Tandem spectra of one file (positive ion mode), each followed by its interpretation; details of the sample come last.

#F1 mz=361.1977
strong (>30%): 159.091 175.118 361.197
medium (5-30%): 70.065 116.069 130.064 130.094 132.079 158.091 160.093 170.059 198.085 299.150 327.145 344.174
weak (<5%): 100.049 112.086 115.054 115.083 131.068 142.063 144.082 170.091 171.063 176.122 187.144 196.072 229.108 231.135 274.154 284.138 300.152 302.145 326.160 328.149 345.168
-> Likely tryptophylarginine, NC(N)=NCCCC(NC(=O)C(N)Cc1c[nH]c2ccccc12)C(=O)O or a close isomer (C17H24N6O3, [M+H]+). Estimated probability 0.72. Retention 28 s.
Peak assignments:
70.065 C4H8N+
116.069 C5H10NO2+
130.064 C9H8N+
132.079 C9H10N+
158.091 C6H12N3O2+
159.091 C10H11N2+
170.059 C11H8NO+ (C6H17N5O2 lost)
170.091 C7H12N3O2+ (C10H13N3O lost)
175.118 C6H15N4O2+ (C11H10N2O lost)
198.085 C8H12N3O3+ (C9H13N3 lost)
299.150 C16H19N4O2+ (CH6N2O lost)
326.160 C17H20N5O2+ (H2O + NH3 lost)
361.197 precursor
Candidates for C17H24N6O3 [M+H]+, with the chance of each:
72% tryptophylarginine, NC(N)=NCCCC(NC(=O)C(N)Cc1c[nH]c2ccccc12)C(=O)O
4% N=C(N)NCCCC(N)C(=O)NC(Cc1c[nH]c2ccccc12)C(=O)O
24% not listed

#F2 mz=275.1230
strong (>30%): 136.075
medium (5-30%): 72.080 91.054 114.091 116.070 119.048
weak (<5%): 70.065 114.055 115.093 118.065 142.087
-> Ion formula probably C11H19N2O6+. A better scan would help confirm this. Estimated probability 0.73. Retention 45 s.
Peak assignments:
72.080 C4H10N+
91.054 C7H7+ (C4H12N2O6 lost)
114.091 C6H12NO+ (C5H7NO5 lost)
116.070 C5H10NO2+ (C6H9NO4 lost)
119.048 C8H7O+ (C3H12N2O5 lost)
136.075 C8H10NO+ (C3H9NO5 lost)

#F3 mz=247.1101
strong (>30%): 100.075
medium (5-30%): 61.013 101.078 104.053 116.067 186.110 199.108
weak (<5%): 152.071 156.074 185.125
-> Tentative formulas, best first: C10H19N2O3S+ 0.27. Retention 45 s.

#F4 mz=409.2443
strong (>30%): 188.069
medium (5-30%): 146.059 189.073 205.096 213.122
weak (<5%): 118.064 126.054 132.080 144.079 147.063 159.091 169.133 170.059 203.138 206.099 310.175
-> Likely formula C20H32N4O5 ([M+H]+, ion C20H33N4O5+). Likely class: Polypeptides. A better scan would help confirm this. Estimated probability 0.92. Retention 54 s.
Peak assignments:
144.079 C10H10N+
146.059 C9H8NO+
159.091 C10H11N2+
188.069 C11H10NO2+
205.096 C11H13N2O2+
213.122 C10H17N2O3+ (C10H16N2O2 lost)
Candidates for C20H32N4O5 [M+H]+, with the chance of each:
20% CC(C)C(N)C(=O)N1CCCC1C(=O)N1CCCC1C(=O)N1CCCC1C(=O)O (in silico)
80% not listed

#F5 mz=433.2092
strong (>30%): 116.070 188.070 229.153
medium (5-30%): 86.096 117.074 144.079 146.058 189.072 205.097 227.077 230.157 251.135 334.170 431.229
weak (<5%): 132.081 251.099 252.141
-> [M+H]+ of C21H28N4O6; a weak lead is CCC(C)C(N)C(=O)NC(CC(=O)O)C(=O)NC(Cc1c[nH]c2ccccc12)C(=O)O or something close to it. Estimated probability 0.52. Retention 60 s.
Peak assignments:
86.096 C5H12N+
116.070 C5H10NO2+
144.079 C10H10N+
146.058 C9H8NO+
188.070 C11H10NO2+
205.097 C11H13N2O2+
229.153 C11H21N2O3+
251.099 C12H15N2O4+ (C9H14N2O2 lost)

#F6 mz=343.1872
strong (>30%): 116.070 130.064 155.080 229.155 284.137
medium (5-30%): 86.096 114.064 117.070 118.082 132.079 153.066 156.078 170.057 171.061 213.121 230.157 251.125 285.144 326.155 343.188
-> Likely formula C17H22N6O2 ([M+H]+, ion C17H23N6O2+). A better scan would help confirm this. Estimated probability 0.79. Retention 64 s.
Peak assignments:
86.096 C5H12N+
116.070 C5H10NO2+
117.070 C9H9+
130.064 C9H8N+
132.079 C9H10N+
153.066 C7H9N2O2+ (C10H14N4 lost)
155.080 C7H11N2O2+ (C10H12N4 lost)
251.125 C10H15N6O2+ (C7H8 lost)
284.137 C16H18N3O2+ (CH5N3 lost)
285.144 C14H17N6O+ (C3H6O lost)
343.188 precursor
Candidates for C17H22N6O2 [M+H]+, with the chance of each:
40% NC(N)=NCCCC1NC(=O)C(Cc2c[nH]c3ccccc23)NC1=O
60% not listed

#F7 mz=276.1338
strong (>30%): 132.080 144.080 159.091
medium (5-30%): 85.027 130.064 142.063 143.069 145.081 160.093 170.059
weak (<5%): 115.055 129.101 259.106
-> [M+H]+ of C14H17N3O3; a weak lead is tryptophylalanine, CC(NC(=O)C(N)Cc1c[nH]c2ccccc12)C(=O)O or something close to it. Estimated probability 0.68. Retention 67 s.
Peak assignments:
85.027 C4H5O2+ (C10H13N3O lost)
115.055 C9H7+ (C5H11N3O3 lost)
129.101 C6H13N2O+ (C8H5NO2 lost)
130.064 C9H8N+ (C5H10N2O3 lost)
132.080 C9H10N+ (C5H8N2O3 lost)
142.063 C10H8N+ (C4H10N2O3 lost)
144.080 C10H10N+ (C4H8N2O3 lost)
159.091 C10H11N2+ (C4H7NO3 lost)
170.059 C11H8NO+ (C3H10N2O2 lost)
259.106 C14H15N2O3+ (NH3 lost)
Candidates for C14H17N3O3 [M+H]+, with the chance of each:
68% tryptophylalanine, CC(NC(=O)C(N)Cc1c[nH]c2ccccc12)C(=O)O
32% not listed

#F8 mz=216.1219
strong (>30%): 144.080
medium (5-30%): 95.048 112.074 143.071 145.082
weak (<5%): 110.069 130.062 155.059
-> Tentative formulas, best first: C10H18NO4+ 0.66. Under C10H18NO4+: peaks explained: 144.080 C10H10N+, 112.074 C6H10NO+, 95.048 C6H7O+. Retention 98 s.

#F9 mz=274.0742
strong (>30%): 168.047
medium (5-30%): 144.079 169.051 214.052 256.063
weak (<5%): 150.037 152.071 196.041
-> Ion formula probably C11H16NO5S+. Estimated probability 0.50. Retention 115 s.
Peak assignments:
144.079 C10H10N+ (CH6O5S lost)
150.037 C8H8NS+ (C3H8O5 lost)
168.047 C8H10NOS+ (C3H6O4 lost)
196.041 C9H10NO2S+ (C2H6O3 lost)
214.052 C9H12NO3S+ (C2H4O2 lost)
256.063 C11H14NO4S+ (H2O lost)

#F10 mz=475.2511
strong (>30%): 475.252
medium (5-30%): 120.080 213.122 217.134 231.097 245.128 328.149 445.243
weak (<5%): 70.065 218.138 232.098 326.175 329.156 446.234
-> Ion formula probably C24H35N4O6+. A better scan would help confirm this. Estimated probability 0.61. Retention 190 s.
Peak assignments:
70.065 C4H8N+
120.080 C8H10N+
213.122 C10H17N2O3+
231.097 C9H15N2O5+
245.128 C14H17N2O2+
328.149 C14H22N3O6+ (C10H13N lost)
445.243 C23H33N4O5+ (CH2O lost)
475.252 precursor

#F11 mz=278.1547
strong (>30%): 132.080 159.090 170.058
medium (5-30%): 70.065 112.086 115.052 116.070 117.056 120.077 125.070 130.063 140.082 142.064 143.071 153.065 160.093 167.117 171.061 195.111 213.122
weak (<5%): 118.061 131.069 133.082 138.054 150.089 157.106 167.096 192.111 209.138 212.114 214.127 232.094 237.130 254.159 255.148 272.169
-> Fragments with one fitting formula: 132.080 C9H10N+, 116.070 C5H10NO2+, 70.065 C4H8N+. Retention 197 s.

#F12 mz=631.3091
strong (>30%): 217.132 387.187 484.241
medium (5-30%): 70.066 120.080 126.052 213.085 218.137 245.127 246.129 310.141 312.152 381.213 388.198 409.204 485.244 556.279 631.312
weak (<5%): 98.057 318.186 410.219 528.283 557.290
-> Likely formula C30H42N6O9 ([M+H]+, ion C30H43N6O9+). Likely class: Polypeptides. Estimated probability 0.90. Retention 217 s.
Peak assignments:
70.066 C4H8N+
120.080 C8H10N+
217.132 C13H17N2O+
245.127 C14H17N2O2+
310.141 C19H20NO3+
318.186 C22H24NO+
484.241 C26H34N3O6+ (C4H9N3O3 lost)
631.312 precursor
Candidates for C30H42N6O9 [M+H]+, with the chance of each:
23% CC(C)C(NC(=O)C(CC(=O)O)NC(=O)C1CCCN1C(=O)C1CCCN1C(=O)C(N)Cc1ccccc1)C(=O)NCC(=O)O (in silico)
77% not listed

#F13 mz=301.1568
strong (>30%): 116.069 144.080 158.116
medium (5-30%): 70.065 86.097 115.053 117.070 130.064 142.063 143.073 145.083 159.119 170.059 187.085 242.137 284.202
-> Tentative formulas, best first: C14H25N2O3S+ 0.53. The first would be C14H24N2O3S as [M+H]+. Under C14H25N2O3S+: assigned ions: 187.085 C11H11N2O+, 158.116 C8H16NO2+, 144.080 C10H10N+, 142.063 C10H8N+, 130.064 C9H8N+, 117.070 C9H9+, 116.069 C5H10NO2+, 115.053 C9H7+, 86.097 C5H12N+, 70.065 C4H8N+. Retention 228 s.

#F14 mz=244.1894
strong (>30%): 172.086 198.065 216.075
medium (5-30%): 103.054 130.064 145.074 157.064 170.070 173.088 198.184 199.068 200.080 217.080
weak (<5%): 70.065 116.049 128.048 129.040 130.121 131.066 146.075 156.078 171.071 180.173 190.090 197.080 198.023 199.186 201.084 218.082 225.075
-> Likely formula C13H25NO3 ([M+H]+, ion C13H26NO3+). Some main peaks are unassigned, so the spectrum may be mixed. Retention 240 s.

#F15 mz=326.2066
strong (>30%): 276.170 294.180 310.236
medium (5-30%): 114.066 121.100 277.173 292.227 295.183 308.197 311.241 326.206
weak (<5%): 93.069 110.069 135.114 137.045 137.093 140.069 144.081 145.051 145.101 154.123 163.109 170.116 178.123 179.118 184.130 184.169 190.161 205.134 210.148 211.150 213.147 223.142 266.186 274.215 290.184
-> Ion formula probably C16H28N3O4+. Estimated probability 0.59. Retention 242 s.
Peak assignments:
93.069 C7H9+
114.066 C4H8N3O+
121.100 C9H13+
145.101 C11H13+ (C5H15N3O4 lost)
210.148 C12H20NO2+ (C4H8N2O2 lost)
213.147 C12H21O3+ (C4H7N3O lost)
223.142 C12H19N2O2+ (C4H9NO2 lost)
276.170 C15H22N3O2+ (CH6O2 lost)
294.180 C15H24N3O3+ (CH4O lost)
326.206 precursor

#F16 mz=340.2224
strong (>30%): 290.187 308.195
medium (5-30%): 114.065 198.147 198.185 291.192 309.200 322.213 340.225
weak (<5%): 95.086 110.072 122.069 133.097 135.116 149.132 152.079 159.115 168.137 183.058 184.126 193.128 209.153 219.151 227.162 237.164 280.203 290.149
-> Ion formula probably C17H30N3O4+. Estimated probability 0.50. Retention 264 s.
Peak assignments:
114.065 C4H8N3O+
149.132 C11H17+ (C6H13N3O4 lost)
198.147 C11H20NO2+ (C6H10N2O2 lost)
198.185 C12H24NO+ (C5H6N2O3 lost)
308.195 C16H26N3O3+ (CH4O lost)

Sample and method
Source given for the study: food metagenome
Acquired on: maXis
Setting: solid material, frozen
Method: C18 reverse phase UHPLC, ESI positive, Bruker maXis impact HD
Material: Salami_soft_cooked
Extract: ethanol-water (19:1)
Dataset: GFOP - Food - Beverage - Data set 1
Accession: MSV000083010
